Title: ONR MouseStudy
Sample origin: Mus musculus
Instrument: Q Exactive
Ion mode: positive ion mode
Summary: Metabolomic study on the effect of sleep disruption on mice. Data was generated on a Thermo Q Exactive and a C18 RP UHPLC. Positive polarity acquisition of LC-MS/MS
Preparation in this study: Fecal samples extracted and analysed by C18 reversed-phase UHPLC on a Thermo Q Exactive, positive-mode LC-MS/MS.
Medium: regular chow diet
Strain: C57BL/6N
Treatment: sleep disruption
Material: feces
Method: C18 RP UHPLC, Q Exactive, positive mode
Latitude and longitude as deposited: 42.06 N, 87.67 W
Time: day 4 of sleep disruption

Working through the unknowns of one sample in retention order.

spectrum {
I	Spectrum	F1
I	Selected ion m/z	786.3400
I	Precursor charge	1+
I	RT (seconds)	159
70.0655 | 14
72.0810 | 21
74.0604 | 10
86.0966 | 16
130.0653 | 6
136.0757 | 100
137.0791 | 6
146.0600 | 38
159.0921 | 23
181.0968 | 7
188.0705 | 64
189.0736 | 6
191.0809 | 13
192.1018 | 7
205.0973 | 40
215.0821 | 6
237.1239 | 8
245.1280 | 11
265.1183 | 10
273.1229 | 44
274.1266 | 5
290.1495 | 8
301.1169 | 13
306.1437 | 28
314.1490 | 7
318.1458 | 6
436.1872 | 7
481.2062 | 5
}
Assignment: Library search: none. Formula: undetermined. Low-mass fragments fit 159.0921 C10H11N2+, 130.0653 C9H8N+, 86.0966 C5H12N+, 74.0604 C3H8NO+, 72.0810 C4H10N+, 70.0655 C4H8N+. Often a marker: 159.0921 (tryptophan immonium), 86.0966 (leucine or isoleucine immonium); isomers are possible.

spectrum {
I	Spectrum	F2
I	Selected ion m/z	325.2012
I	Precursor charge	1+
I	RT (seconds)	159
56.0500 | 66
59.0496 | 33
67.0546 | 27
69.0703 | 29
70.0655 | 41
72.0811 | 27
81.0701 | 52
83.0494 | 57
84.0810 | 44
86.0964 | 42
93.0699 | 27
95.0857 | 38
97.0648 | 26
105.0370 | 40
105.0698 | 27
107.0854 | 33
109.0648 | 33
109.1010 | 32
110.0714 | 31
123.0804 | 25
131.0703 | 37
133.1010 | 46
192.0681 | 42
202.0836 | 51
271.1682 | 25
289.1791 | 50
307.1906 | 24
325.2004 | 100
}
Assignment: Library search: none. Formula: undetermined. Losses from the precursor: H2O to 307.1906. Low-mass fragments fit 133.1010 C10H13+, 110.0714 C5H8N3+, 109.1010 C8H13+, 109.0648 C7H9O+, 107.0854 C8H11+, 105.0698 C8H9+, 95.0857 C7H11+, 93.0699 C7H9+, 86.0964 C5H12N+, 84.0810 C5H10N+, 83.0494 C5H7O+, 81.0701 C6H9+, 72.0811 C4H10N+, 70.0655 C4H8N+, 69.0703 C5H9+, 67.0546 C5H7+, 59.0496 C3H7O+, 56.0500 C3H6N+. Often a marker: 110.0714 (histidine immonium), 86.0964 (leucine or isoleucine immonium), 84.0810 (lysine or pipecolate immonium); isomers are possible.

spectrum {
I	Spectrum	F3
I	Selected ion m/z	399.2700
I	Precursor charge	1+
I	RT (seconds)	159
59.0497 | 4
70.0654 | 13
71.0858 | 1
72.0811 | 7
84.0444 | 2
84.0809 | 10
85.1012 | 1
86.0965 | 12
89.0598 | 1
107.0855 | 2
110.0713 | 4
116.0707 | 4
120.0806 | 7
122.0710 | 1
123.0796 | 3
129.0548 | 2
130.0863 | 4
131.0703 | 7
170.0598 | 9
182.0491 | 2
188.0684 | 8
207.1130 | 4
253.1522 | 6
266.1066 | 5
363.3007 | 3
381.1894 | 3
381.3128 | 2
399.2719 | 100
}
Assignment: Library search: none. Formula: undetermined. Low-mass fragments fit 131.0703 C6H11O3+, 130.0863 C6H12NO2+, 129.0548 C6H9O3+, 122.0710 C6H8N3+, 120.0806 C8H10N+, 116.0707 C5H10NO2+, 110.0713 C5H8N3+, 107.0855 C8H11+, 89.0598 C4H9O2+, 86.0965 C5H12N+, 85.1012 C6H13+, 84.0809 C5H10N+, 84.0444 C4H6NO+, 72.0811 C4H10N+, 71.0858 C5H11+, 70.0654 C4H8N+, 59.0497 C3H7O+. Often a marker: 120.0806 (phenylalanine immonium), 110.0713 (histidine immonium), 86.0965 (leucine or isoleucine immonium); isomers are possible.

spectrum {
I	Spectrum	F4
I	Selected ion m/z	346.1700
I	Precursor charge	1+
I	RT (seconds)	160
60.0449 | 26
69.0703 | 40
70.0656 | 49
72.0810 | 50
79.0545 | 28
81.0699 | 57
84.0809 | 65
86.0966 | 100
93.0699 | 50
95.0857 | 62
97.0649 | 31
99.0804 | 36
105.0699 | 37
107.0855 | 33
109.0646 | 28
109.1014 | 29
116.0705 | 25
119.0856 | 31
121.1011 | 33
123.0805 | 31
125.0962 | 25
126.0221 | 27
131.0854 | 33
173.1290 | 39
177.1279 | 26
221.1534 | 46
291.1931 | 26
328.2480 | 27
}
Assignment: Ion formula probably C16H28NO5S+. This scan alone may not settle the call. Confidence 0.78.
Annotated peaks: 221.1534 = C14H21O2+ loss of C2H7NO3S | 177.1279 = C12H17O+ loss of C4H11NO4S | 131.0854 = C10H11+ | 126.0221 = C2H8NO3S+ | 125.0962 = C8H13O+ | 123.0805 = C8H11O+ | 121.1011 = C9H13+ | 119.0856 = C9H11+ | 116.0705 = C5H10NO2+ | 109.1014 = C8H13+ | 109.0646 = C7H9O+ | 107.0855 = C8H11+ | 105.0699 = C8H9+ | 99.0804 = C6H11O+ | 97.0649 = C6H9O+ | 95.0857 = C7H11+ | 93.0699 = C7H9+ | 86.0966 = C5H12N+ | 84.0809 = C5H10N+ | 81.0699 = C6H9+ | 79.0545 = C6H7+ | 72.0810 = C4H10N+ | 70.0656 = C4H8N+ | 69.0703 = C5H9+ | 60.0449 = C2H6NO+

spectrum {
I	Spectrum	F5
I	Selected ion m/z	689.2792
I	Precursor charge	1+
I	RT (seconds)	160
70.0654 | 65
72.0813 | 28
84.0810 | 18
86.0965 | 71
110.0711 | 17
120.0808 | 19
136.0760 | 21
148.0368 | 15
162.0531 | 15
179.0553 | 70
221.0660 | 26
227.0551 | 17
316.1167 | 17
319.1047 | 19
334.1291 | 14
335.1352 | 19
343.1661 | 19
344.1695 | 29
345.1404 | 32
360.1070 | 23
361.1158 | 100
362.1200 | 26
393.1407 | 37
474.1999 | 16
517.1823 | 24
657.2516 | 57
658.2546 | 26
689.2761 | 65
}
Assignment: Ion formula probably C34H42N4NaO10+. Confidence 0.52.
Annotated peaks: 689.2761 = precursor | 657.2516 = C33H38N4NaO9+ loss of CH4O | 474.1999 = C25H29N3NaO5+ | 334.1291 = C17H20NO6+ | 179.0553 = C6H11O6+ | 162.0531 = C7H9NNaO2+ | 148.0368 = C6H7NNaO2+ | 136.0760 = C8H10NO+ | 120.0808 = C8H10N+ | 110.0711 = C5H8N3+ | 86.0965 = C5H12N+ | 84.0810 = C5H10N+ | 72.0813 = C4H10N+ | 70.0654 = C4H8N+

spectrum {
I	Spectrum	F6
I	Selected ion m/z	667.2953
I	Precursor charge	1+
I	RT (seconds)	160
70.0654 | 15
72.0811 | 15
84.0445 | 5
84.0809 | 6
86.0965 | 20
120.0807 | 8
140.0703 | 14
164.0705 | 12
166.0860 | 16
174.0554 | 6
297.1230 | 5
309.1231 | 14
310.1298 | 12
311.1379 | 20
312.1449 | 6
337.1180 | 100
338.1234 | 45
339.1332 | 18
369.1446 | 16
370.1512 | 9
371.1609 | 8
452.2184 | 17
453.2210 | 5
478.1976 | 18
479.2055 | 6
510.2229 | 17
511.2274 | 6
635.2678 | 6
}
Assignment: Ion formula probably C34H43N4O10+. Confidence 0.72.
Annotated peaks: 510.2229 = C27H32N3O7+ loss of C7H11NO3 | 479.2055 = C28H31O7+ loss of C6H12N4O3 | 478.1976 = C26H28N3O6+ loss of C8H15NO4 | 452.2184 = C25H30N3O5+ | 371.1609 = C20H23N2O5+ | 370.1512 = C17H24NO8+ | 369.1446 = C20H21N2O5+ | 339.1332 = C19H19N2O4+ | 337.1180 = C19H17N2O4+ | 312.1449 = C15H22NO6+ | 311.1379 = C18H19N2O3+ | 310.1298 = C15H20NO6+ | 309.1231 = C18H17N2O3+ | 297.1230 = C17H17N2O3+ | 174.0554 = C10H8NO2+ | 166.0860 = C9H12NO2+ | 164.0705 = C9H10NO2+ | 140.0703 = C7H10NO2+ | 120.0807 = C8H10N+ | 86.0965 = C5H12N+ | 84.0809 = C5H10N+ | 84.0445 = C4H6NO+ | 72.0811 = C4H10N+ | 70.0654 = C4H8N+

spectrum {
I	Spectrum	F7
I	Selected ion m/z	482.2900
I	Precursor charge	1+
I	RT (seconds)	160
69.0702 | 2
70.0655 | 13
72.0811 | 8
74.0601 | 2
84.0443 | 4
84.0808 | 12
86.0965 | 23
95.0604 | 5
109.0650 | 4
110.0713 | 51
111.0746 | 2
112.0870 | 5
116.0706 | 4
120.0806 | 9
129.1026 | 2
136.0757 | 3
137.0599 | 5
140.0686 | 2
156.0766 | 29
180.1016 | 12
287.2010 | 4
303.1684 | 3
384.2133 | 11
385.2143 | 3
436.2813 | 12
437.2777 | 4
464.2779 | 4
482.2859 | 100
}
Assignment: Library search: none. Formula: undetermined. Low-mass fragments fit 156.0766 C6H10N3O2+, 120.0806 C8H10N+, 116.0706 C5H10NO2+, 110.0713 C5H8N3+, 109.0650 C7H9O+, 95.0604 C5H7N2+, 86.0965 C5H12N+, 84.0808 C5H10N+, 84.0443 C4H6NO+, 72.0811 C4H10N+, 70.0655 C4H8N+. Often a marker: 120.0806 (phenylalanine immonium), 110.0713 (histidine immonium), 86.0965 (leucine or isoleucine immonium); isomers are possible.

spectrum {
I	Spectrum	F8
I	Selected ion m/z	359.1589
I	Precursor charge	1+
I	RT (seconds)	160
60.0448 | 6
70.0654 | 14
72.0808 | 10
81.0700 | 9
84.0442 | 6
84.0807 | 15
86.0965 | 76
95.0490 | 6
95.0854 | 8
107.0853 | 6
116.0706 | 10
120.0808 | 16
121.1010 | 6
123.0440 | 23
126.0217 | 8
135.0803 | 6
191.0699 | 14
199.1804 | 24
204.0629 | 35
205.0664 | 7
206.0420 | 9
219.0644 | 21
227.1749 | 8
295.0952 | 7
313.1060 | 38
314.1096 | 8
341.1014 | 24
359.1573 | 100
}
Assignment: Ion formula probably C17H24N2NaO5+. This scan alone may not settle the call. Confidence 0.80.
Annotated peaks: 359.1573 = precursor | 313.1060 = C16H18NaO5+ loss of CH6N2 | 219.0644 = C12H11O4+ loss of C5H13N2NaO | 206.0420 = C8H9NNaO4+ loss of C9H15NO | 204.0629 = C9H11NNaO3+ loss of C8H13NO2 | 191.0699 = C11H11O3+ loss of C6H13N2NaO2 | 135.0803 = C9H11O+ | 123.0440 = C7H7O2+ | 121.1010 = C9H13+ | 120.0808 = C8H10N+ | 116.0706 = C5H10NO2+ | 107.0853 = C8H11+ | 95.0854 = C7H11+ | 95.0490 = C6H7O+ | 86.0965 = C5H12N+ | 84.0807 = C5H10N+ | 84.0442 = C4H6NO+ | 81.0700 = C6H9+ | 72.0808 = C4H10N+ | 70.0654 = C4H8N+ | 60.0448 = C2H6NO+

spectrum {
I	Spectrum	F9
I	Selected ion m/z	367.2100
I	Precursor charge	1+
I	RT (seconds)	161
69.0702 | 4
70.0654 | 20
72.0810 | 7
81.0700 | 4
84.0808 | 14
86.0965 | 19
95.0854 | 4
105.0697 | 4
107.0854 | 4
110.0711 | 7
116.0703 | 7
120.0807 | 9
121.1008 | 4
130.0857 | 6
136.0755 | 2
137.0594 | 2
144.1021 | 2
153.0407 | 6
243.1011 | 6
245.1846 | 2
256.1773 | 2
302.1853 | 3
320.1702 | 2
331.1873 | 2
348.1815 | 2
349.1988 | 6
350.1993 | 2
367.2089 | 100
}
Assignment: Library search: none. Candidate ion formulas, none certain: C16H27N6O4+, score 0.26. Losses from the precursor: H2O to 349.1988. Low-mass fragments fit 144.1021 C7H14NO2+, 121.1008 C9H13+, 120.0807 C8H10N+, 116.0703 C5H10NO2+, 110.0711 C5H8N3+, 107.0854 C8H11+, 105.0697 C8H9+, 95.0854 C7H11+, 86.0965 C5H12N+, 84.0808 C5H10N+, 81.0700 C6H9+, 72.0810 C4H10N+, 70.0654 C4H8N+, 69.0702 C5H9+. Often a marker: 120.0807 (phenylalanine immonium), 110.0711 (histidine immonium), 86.0965 (leucine or isoleucine immonium); isomers are possible.

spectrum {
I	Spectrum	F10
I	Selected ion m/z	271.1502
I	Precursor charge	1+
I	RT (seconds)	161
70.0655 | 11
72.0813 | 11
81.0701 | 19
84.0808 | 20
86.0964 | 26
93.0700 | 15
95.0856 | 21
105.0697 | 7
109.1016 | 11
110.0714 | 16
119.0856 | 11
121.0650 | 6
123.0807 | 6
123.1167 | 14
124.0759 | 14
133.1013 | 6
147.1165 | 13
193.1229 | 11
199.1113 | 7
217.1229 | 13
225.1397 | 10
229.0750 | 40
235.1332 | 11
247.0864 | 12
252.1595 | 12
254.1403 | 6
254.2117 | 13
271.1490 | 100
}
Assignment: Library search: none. Formula: undetermined. Low-mass fragments fit 147.1165 C11H15+, 133.1013 C10H13+, 119.0856 C9H11+, 109.1016 C8H13+, 105.0697 C8H9+, 95.0856 C7H11+, 93.0700 C7H9+, 81.0701 C6H9+, 72.0813 C4H10N+, 70.0655 C4H8N+. Often a marker: 70.0655 (proline immonium); isomers are possible.

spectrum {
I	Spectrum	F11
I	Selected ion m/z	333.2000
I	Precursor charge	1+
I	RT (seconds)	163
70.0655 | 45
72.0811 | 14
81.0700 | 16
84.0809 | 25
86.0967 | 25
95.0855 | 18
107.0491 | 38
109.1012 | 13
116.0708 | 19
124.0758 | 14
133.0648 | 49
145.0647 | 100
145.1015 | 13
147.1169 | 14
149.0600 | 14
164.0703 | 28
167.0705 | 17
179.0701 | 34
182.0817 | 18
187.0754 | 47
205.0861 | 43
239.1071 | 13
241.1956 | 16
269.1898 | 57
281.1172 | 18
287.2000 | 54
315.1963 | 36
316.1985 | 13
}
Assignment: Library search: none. Formula: undetermined. Low-mass fragments fit 147.1169 C11H15+, 145.1015 C11H13+, 124.0758 C7H10NO+, 116.0708 C5H10NO2+, 109.1012 C8H13+, 95.0855 C7H11+, 86.0967 C5H12N+, 84.0809 C5H10N+, 81.0700 C6H9+, 72.0811 C4H10N+, 70.0655 C4H8N+. Often a marker: 86.0967 (leucine or isoleucine immonium), 84.0809 (lysine or pipecolate immonium), 70.0655 (proline immonium); isomers are possible.

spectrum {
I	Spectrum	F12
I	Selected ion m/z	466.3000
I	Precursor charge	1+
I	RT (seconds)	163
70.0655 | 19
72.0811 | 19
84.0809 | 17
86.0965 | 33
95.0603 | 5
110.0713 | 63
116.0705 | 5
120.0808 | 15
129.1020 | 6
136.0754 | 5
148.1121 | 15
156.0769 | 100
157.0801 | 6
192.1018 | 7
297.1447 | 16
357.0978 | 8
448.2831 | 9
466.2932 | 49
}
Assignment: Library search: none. Formula: undetermined. Low-mass fragments fit 148.1121 C10H14N+, 120.0808 C8H10N+, 116.0705 C5H10NO2+, 110.0713 C5H8N3+, 86.0965 C5H12N+, 84.0809 C5H10N+, 72.0811 C4H10N+, 70.0655 C4H8N+. Often a marker: 110.0713 (histidine immonium), 86.0965 (leucine or isoleucine immonium), 84.0809 (lysine or pipecolate immonium); isomers are possible.

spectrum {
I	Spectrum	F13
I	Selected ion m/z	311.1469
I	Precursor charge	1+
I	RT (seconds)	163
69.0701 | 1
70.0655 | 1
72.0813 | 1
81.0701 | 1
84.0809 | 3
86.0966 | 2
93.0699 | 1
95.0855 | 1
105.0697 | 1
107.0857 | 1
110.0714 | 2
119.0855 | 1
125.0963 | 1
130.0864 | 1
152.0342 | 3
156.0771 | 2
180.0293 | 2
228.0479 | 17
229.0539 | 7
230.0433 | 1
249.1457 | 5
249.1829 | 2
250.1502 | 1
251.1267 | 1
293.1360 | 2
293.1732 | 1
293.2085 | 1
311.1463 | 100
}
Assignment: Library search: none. Formula: undetermined. Low-mass fragments fit 95.0855 C7H11+, 93.0699 C7H9+, 86.0966 C5H12N+, 84.0809 C5H10N+, 81.0701 C6H9+, 72.0813 C4H10N+, 70.0655 C4H8N+. Often a marker: 84.0809 (lysine or pipecolate immonium); isomers are possible.

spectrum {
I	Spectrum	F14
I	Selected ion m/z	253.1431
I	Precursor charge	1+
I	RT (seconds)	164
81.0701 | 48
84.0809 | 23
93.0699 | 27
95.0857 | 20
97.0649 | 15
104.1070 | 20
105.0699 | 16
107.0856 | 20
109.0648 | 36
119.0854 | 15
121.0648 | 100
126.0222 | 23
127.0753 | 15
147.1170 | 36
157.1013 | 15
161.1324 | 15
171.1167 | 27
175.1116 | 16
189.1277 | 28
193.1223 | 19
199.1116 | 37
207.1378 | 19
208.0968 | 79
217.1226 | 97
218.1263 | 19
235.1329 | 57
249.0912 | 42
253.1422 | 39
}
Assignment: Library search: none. Formula: undetermined. Losses from the precursor: H2O to 235.1329, 2 H2O to 217.1226, 3 H2O to 199.1116, CH2O2 + H2O to 189.1277. Low-mass fragments fit 161.1324 C12H17+, 147.1170 C11H15+, 119.0854 C9H11+, 107.0856 C8H11+, 105.0699 C8H9+, 104.1070 C5H14NO+, 97.0649 C6H9O+, 95.0857 C7H11+, 93.0699 C7H9+, 84.0809 C5H10N+, 81.0701 C6H9+. Often a marker: 104.1070 (choline), 84.0809 (lysine or pipecolate immonium); isomers are possible.

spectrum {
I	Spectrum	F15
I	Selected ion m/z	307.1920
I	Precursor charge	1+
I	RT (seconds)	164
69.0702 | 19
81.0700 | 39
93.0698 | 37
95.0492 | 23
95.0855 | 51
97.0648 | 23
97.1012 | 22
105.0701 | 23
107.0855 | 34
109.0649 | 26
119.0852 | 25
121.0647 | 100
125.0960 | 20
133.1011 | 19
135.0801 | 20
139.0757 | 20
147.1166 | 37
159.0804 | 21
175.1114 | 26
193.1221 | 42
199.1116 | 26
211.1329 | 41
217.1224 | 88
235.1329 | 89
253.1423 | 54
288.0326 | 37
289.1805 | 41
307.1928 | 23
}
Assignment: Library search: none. Formula: undetermined. Low-mass fragments fit 147.1166 C11H15+, 133.1011 C10H13+, 119.0852 C9H11+, 109.0649 C7H9O+, 107.0855 C8H11+, 105.0701 C8H9+, 97.1012 C7H13+, 95.0855 C7H11+, 95.0492 C6H7O+, 93.0698 C7H9+, 81.0700 C6H9+, 69.0702 C5H9+.

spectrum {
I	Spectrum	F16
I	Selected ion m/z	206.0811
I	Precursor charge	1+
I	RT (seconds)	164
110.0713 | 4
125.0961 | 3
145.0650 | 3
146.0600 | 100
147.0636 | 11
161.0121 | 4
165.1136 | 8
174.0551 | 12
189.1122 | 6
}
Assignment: Ion formula probably C11H12NO3+. This spectrum alone may not be enough to confirm it. Confidence 0.83.
Ranked candidates for C11H11NO3 [M+H]+: Methyl oxindole-3-acetate, COC(=O)CC1C(=O)Nc2ccccc21: 29% | something else: 71%
Annotated peaks: 174.0551 = C10H8NO2+ loss of CH4O | 146.0600 = C9H8NO+ loss of C2H4O2

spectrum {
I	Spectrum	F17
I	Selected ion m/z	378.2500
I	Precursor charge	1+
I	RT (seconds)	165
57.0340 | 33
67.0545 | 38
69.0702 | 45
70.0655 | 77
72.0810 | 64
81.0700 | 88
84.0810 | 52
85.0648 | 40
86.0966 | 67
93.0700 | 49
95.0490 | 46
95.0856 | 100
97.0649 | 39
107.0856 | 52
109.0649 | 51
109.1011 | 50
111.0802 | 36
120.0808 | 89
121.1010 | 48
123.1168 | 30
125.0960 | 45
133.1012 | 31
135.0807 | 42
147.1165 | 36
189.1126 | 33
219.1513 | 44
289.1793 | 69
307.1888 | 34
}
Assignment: Ion formula probably C18H36NO7+. Confidence 0.50.
Annotated peaks: 289.1793 = C18H25O3+ loss of H11NO4 | 189.1126 = C9H17O4+ loss of C9H19NO3 | 147.1165 = C11H15+ | 135.0807 = C9H11O+ | 133.1012 = C10H13+ | 125.0960 = C8H13O+ | 123.1168 = C9H15+ | 121.1010 = C9H13+ | 111.0802 = C7H11O+ | 109.1011 = C8H13+ | 109.0649 = C7H9O+ | 107.0856 = C8H11+ | 97.0649 = C6H9O+ | 95.0856 = C7H11+ | 95.0490 = C6H7O+ | 93.0700 = C7H9+ | 85.0648 = C5H9O+ | 81.0700 = C6H9+ | 69.0702 = C5H9+ | 67.0545 = C5H7+ | 57.0340 = C3H5O+

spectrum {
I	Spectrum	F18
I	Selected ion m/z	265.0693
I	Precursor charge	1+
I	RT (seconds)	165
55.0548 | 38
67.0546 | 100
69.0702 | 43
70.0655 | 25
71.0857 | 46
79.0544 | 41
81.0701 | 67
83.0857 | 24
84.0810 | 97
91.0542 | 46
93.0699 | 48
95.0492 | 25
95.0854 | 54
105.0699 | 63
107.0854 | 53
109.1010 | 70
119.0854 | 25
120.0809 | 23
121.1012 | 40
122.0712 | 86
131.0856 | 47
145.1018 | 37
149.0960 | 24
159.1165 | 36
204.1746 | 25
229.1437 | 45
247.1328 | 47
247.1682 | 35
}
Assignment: Ion formula C12H10N4NaO2+; adduct and structure open. This ion alone may not settle the call.

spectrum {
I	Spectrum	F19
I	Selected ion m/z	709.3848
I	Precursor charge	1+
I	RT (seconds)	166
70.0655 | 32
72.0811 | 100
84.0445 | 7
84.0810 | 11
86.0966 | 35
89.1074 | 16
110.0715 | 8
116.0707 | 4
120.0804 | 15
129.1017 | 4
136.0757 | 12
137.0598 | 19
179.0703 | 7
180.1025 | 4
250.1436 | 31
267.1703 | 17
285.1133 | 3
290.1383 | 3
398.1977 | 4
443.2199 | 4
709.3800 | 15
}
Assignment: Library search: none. Formula: undetermined. Low-mass fragments fit 120.0804 C8H10N+, 89.1074 C4H13N2+, 86.0966 C5H12N+, 84.0810 C5H10N+, 84.0445 C4H6NO+, 72.0811 C4H10N+, 70.0655 C4H8N+. Often a marker: 120.0804 (phenylalanine immonium), 86.0966 (leucine or isoleucine immonium), 70.0655 (proline immonium); isomers are possible.
